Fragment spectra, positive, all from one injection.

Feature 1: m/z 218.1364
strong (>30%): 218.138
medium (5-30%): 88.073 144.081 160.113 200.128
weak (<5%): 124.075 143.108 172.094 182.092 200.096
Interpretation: Best ion formula, uncertain: C10H20NO4+. This scan alone may not settle the call. Retention 2.0 min.

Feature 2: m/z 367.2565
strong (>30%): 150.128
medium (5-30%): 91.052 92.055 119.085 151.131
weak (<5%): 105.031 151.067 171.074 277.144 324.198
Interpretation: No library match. Formula candidates: C20H35N2O4+, score 0.11. Retention 2.0 min.

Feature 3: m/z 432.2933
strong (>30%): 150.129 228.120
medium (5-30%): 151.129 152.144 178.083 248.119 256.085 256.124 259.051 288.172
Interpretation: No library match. No formula scored well. Fragments with one fitting formula: 152.144 C10H18N+, 150.129 C10H16N+. Retention 2.0 min.

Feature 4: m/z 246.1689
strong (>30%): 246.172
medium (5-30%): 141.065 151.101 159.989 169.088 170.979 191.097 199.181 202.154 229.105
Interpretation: Best ion formula, uncertain: C12H24NO4+. This scan alone may not settle the call. Retention 2.0 min.

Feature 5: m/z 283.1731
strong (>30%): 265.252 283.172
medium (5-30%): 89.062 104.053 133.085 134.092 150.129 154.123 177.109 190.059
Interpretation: Composition C12H27O7+; not identified further. This scan alone may not settle the call. Some main peaks are unassigned, so the spectrum may be mixed. Retention 2.0 min.

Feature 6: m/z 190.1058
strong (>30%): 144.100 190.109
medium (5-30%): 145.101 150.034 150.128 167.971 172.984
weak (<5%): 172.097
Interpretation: Composition C8H16NO4+; not identified further. Likely class: Carboxylic acids and derivatives. This scan alone may not settle the call. (p = 0.96). Retention 2.0 min.
Fragment ions: m/z 144.100 C7H14NO2+ loss of CH2O2; m/z 172.097 C8H14NO3+ loss of H2O; m/z 190.109 C8H16NO4+ (precursor)

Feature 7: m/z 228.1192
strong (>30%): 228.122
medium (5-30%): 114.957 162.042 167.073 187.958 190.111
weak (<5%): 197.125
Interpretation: Best ion formula, uncertain: C9H19NNaO4+. This ion alone may not settle the call. Retention 2.0 min.

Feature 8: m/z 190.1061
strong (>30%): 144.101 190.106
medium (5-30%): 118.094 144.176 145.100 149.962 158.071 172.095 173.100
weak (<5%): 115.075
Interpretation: Composition C8H16NO4+; not identified further. This scan alone may not settle the call. (p = 0.96). Retention 2.1 min.
Fragment ions: m/z 115.075 C6H11O2+ loss of C2H5NO2; m/z 144.101 C7H14NO2+ loss of CH2O2; m/z 172.095 C8H14NO3+ loss of H2O; m/z 190.106 C8H16NO4+ (precursor)

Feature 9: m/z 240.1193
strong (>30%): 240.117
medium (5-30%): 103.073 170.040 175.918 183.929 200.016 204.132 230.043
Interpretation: Best ion formula, uncertain: C10H19NNaO4+. This ion alone may not settle the call. Retention 2.1 min.

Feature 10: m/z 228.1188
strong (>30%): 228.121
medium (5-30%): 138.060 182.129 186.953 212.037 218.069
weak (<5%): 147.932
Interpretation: Composition C9H19NNaO4+; not identified further. This ion alone may not settle the call. Retention 2.1 min.

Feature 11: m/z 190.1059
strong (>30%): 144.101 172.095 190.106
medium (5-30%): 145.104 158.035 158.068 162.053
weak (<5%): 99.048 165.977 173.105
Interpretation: Composition C8H16NO4+; not identified further. Likely class: Carboxylic acids and derivatives. This scan alone may not settle the call. (p = 0.96). Retention 2.1 min.
Fragment ions: m/z 144.101 C7H14NO2+ loss of CH2O2; m/z 172.095 C8H14NO3+ loss of H2O; m/z 190.106 C8H16NO4+ (precursor)

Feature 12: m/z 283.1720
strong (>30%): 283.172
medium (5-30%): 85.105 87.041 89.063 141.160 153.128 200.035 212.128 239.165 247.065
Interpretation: Best ion formula, uncertain: C12H27O7+. This scan alone may not settle the call. Some main peaks are unassigned, so the spectrum may be mixed. Retention 2.1 min.

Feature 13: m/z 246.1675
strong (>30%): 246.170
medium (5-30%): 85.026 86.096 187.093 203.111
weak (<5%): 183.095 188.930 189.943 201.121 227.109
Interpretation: Best ion formula, uncertain: C12H24NO4+. This scan alone may not settle the call. Retention 2.1 min.

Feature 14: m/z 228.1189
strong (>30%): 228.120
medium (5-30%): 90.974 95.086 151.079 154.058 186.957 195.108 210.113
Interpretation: Best ion formula, uncertain: C9H19NNaO4+. This ion alone may not settle the call. Retention 2.1 min.

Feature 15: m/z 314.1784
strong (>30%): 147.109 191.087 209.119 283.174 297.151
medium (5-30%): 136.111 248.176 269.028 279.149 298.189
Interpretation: Best ion formula, uncertain: C19H24NO3+. This scan alone may not settle the call. Retention 2.1 min.

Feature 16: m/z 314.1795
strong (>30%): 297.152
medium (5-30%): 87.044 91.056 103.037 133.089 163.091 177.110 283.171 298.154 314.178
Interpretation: Composition C12H28NO8+; not identified further. This scan alone may not settle the call. Retention 2.1 min.

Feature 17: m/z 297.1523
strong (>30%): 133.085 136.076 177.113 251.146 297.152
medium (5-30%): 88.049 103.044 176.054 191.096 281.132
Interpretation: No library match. No formula scored well. Mass differences fit CH2O2 to 251.146. Retention 2.2 min.

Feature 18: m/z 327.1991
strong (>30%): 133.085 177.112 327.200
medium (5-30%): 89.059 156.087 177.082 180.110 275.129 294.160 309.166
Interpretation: Tentatively Dodecylbenzenesulfonic acid, CCCCCCCCCCCCc1ccc(S(=O)(=O)O)cc1 or a related isomer (C18H30O3S, [M+H]+). Retention 2.2 min.

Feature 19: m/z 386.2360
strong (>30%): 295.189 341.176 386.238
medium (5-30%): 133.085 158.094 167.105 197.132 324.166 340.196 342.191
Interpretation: Best ion formula, uncertain: C20H33N3NaO3+. This scan alone may not settle the call. (p = 0.59). Retention 2.2 min.
Fragment ions: m/z 197.132 C15H17+; m/z 340.196 C18H27N3NaO2+ loss of C2H6O; m/z 386.238 C20H33N3NaO3+ (precursor)

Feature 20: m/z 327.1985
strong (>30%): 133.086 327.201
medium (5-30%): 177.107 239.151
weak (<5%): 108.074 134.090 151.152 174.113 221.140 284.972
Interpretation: [M+H]+ of C14H30O8; best candidate, uncertain: heptaethylene glycol, OCCOCCOCCOCCOCCOCCOCCO. (p = 0.61). Retention 2.3 min.
Possible structures for C14H30O8 [M+H]+ (probability): 0.61 heptaethylene glycol, OCCOCCOCCOCCOCCOCCOCCO; 0.39 not listed
Fragment ions: m/z 133.086 C6H13O3+; m/z 221.140 C10H21O5+; m/z 239.151 C10H23O6+ loss of C4H8O2; m/z 327.201 C14H31O8+ (precursor)

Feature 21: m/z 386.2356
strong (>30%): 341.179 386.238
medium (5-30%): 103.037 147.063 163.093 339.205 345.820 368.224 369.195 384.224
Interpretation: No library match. No formula scored well. Mass differences fit H2O to 368.224, C2H7N to 341.179. Fragments with one fitting formula: 103.037 C4H7O3+. Retention 2.3 min.

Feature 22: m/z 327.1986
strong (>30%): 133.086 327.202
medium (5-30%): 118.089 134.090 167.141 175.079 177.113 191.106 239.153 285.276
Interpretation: Tentatively Dodecylbenzenesulfonic acid, CCCCCCCCCCCCc1ccc(S(=O)(=O)O)cc1 or a related isomer (C18H30O3S, [M+H]+). (p = 0.61). Retention 2.3 min.
Possible structures for C18H30O3S [M+H]+ (probability): 0.61 Dodecylbenzenesulfonic acid, CCCCCCCCCCCCc1ccc(S(=O)(=O)O)cc1; 0.09 3-dodecylbenzenesulfonic acid, CCCCCCCCCCCCc1cccc(S(=O)(=O)O)c1; 0.30 not listed
Fragment ions: m/z 167.141 C11H19O+; m/z 175.079 C8H15O2S+; m/z 191.106 C12H15O2+; m/z 327.202 C18H31O3S+ (precursor)

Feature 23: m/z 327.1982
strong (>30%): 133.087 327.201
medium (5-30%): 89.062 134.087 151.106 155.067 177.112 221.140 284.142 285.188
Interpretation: Best ion formula, uncertain: C18H31O3S+. Retention 2.3 min.

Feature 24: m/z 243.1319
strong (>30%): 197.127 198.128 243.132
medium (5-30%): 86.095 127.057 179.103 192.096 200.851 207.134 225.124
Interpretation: Ion C11H19N2O4+, likely [M+H]+ of C11H18N2O4; structure open. (p = 0.85). Retention 2.3 min.
Possible structures for C11H18N2O4 [M+H]+ (probability): 0.35 Pyroglutamylleucine, CC(C)CC(NC(=O)C1CCC(=O)N1)C(=O)O; 0.06 PyroglutamylIsoleucine, CCC(C)C(NC(=O)C1CCC(=O)N1)C(=O)O; 0.04 2-[(5-oxopyrrolidine-2-carbonyl)amino]hexanoic acid, CCCCC(NC(=O)C1CCC(=O)N1)C(=O)O; 0.55 not listed
Fragment ions: m/z 86.095 C5H12N+; m/z 179.103 C6H15N2O4+ loss of C5H4; m/z 197.127 C10H17N2O2+ loss of CH2O2; m/z 225.124 C11H17N2O3+ loss of H2O; m/z 243.132 C11H19N2O4+ (precursor)

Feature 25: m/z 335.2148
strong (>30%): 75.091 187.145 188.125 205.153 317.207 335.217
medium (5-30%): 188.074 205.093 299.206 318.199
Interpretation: Ion C15H31N2O6+, likely [M+H]+ of C15H30N2O6; structure open. (p = 0.74). Retention 2.3 min.
Possible structures for C15H30N2O6 [M+H]+ (probability): 0.34 CC(C)(CO)C(O)C(=O)NCCCNC(=O)C(O)C(C)(C)CO; 0.10 CC(C)(CO)CC(=O)NCC(O)CNC(=O)C(O)C(C)(C)CO; 0.56 not listed
Fragment ions: m/z 75.091 C3H11N2+; m/z 187.145 C9H19N2O2+; m/z 205.153 C9H21N2O3+; m/z 317.207 C15H29N2O5+ loss of H2O; m/z 335.217 C15H31N2O6+ (precursor)

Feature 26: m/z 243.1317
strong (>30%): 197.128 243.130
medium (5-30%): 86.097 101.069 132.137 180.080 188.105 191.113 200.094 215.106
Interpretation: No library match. Formula candidates: C11H19N2O4+, score 0.43. Mass differences fit CH2O2 to 197.128. Fragments with one fitting formula: 132.137 C7H18NO+, 86.097 C5H12N+. Possible markers: 86.097 (leucine or isoleucine immonium). Retention 2.3 min.

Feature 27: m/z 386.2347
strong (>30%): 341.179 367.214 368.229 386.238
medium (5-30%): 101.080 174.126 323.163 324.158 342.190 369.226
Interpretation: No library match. No formula scored well. Mass differences fit C2H7N to 341.179. Fragments with one fitting formula: 101.080 C3H9N4+. Retention 2.3 min.

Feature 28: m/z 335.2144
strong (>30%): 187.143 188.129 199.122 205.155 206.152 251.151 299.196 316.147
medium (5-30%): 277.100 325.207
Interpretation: [M+H]+ of C15H30N2O6; best candidate, uncertain: CC(C)(CO)C(O)C(=O)NCCCNC(=O)C(O)C(C)(C)CO. This scan alone may not settle the call. (p = 0.60). Retention 2.4 min.
Possible structures for C15H30N2O6 [M+H]+ (probability): 0.60 CC(C)(CO)C(O)C(=O)NCCCNC(=O)C(O)C(C)(C)CO; 0.40 not listed
Fragment ions: m/z 187.143 C9H19N2O2+; m/z 188.129 C9H18NO3+; m/z 205.155 C9H21N2O3+; m/z 206.152 C13H20NO+; m/z 299.196 C15H27N2O4+ loss of 2 H2O

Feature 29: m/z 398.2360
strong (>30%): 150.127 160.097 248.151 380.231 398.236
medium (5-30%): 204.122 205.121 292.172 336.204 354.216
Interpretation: Ion C17H36NO9+, likely [M+H]+ of C17H35NO9; structure open. This scan alone may not settle the call. (p = 0.87). Retention 2.4 min.
Possible structures for C17H35NO9 [M+H]+ (probability): 0.10 O=CN(CCOCCOCCOCCO)CCOCCOCCOCCO (in silico); 0.90 not listed
Fragment ions: m/z 150.127 C10H16N+; m/z 160.097 C7H14NO3+; m/z 204.122 C9H18NO4+; m/z 205.121 C13H17O2+; m/z 248.151 C11H22NO5+; m/z 292.172 C13H26NO6+; m/z 336.204 C15H30NO7+ loss of C2H6O2; m/z 380.231 C17H34NO8+ loss of H2O; m/z 398.236 C17H36NO9+ (precursor)

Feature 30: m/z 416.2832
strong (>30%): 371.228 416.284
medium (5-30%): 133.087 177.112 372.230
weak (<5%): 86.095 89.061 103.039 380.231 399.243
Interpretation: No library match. Formula candidates: C22H42NO4S+, score 0.31. Mass differences fit C2H7N to 371.228. Fragments with one fitting formula: 89.061 C4H9O2+, 86.095 C5H12N+. Retention 2.4 min.

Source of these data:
Source: Homo sapiens
MS platform: maXis
Preparation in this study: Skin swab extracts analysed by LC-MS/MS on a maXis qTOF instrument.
Material: skin swab extract
Study: skin swabs
Tags: skin swabs, lesions
Repository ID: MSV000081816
